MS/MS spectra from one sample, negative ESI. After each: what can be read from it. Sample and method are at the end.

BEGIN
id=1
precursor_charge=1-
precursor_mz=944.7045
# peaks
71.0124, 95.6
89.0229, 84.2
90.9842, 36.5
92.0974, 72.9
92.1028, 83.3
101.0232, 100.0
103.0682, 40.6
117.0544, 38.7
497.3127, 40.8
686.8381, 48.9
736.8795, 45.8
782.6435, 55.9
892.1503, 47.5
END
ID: The ion is C52H98NO13-. Some main peaks are unassigned, so the spectrum may be mixed. RT 204 s. Collision energy 32.5.

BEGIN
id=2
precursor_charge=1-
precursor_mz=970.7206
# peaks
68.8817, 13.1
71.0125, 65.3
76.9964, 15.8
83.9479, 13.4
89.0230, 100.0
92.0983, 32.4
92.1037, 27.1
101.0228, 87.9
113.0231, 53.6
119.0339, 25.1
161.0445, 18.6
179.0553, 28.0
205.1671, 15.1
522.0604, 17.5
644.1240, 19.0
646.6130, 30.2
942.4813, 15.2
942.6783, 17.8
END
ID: Ion formula probably C54H100NO13-. This scan alone may not settle the call. RT 204 s. Collision energy 32.5.

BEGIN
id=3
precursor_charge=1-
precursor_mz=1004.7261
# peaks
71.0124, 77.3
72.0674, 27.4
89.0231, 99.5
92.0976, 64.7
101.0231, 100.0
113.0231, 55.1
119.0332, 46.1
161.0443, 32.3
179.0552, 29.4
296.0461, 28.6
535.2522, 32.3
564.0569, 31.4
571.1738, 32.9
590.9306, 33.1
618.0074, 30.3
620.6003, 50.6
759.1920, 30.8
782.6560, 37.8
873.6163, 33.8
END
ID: Ion formula probably C54H102NO15-. RT 204 s. Collision energy 32.5.

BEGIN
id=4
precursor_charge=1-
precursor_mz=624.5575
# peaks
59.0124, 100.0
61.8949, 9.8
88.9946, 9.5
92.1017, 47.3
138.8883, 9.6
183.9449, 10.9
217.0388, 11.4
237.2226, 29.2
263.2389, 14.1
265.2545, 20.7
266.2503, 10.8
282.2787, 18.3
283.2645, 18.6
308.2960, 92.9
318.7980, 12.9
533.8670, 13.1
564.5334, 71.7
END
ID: The ion is C38H74NO5-. RT 204 s. Collision energy 32.5.

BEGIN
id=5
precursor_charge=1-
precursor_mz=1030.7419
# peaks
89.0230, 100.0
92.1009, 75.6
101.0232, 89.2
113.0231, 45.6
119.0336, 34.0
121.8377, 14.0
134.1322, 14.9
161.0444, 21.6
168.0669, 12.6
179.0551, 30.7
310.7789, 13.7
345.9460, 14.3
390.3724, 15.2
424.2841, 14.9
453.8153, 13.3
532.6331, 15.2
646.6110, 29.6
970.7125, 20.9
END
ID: The ion is C56H104NO15-. RT 204 s. Collision energy 32.5.

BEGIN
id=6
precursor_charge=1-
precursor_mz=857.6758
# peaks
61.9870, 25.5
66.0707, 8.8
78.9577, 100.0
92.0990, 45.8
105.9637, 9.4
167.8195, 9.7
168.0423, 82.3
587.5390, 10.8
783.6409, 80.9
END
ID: The ion is C48H94N2O8P-. RT 204 s. Collision energy 32.5.

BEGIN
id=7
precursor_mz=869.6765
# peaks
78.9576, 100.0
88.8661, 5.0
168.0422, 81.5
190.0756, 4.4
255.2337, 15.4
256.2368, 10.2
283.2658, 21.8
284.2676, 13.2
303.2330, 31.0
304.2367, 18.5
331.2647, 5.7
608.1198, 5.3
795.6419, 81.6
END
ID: The ion is C49H94N2O8P-. The spectrum may be mixed. RT 202 s. Collision energy 32.5.

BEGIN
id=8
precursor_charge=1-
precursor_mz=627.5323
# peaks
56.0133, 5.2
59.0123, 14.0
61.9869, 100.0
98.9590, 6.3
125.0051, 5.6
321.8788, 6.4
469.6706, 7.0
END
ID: Reads as inorganic or metal-containing ion. Estimated probability 0.65. RT 204 s. Collision energy 32.5.

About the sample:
Species: Homo sapiens
Mass spectrometer: Thermo Q Exactive Orbitrap
Preparation in this study: Frozen cell pellets extracted with cold methanol (2 million cells/mL), vortexed 30 min at 4 C, centrifuged. Reversed-phase C18 UHPLC on Q Exactive Orbitrap, positive and negative ion modes, full MS 125-1500 m/z plus top 10 MS2.
Material: melanoma cells
Method: negative ion mode, C18 reversed phase
Extract: methanol
Strain: A375
Run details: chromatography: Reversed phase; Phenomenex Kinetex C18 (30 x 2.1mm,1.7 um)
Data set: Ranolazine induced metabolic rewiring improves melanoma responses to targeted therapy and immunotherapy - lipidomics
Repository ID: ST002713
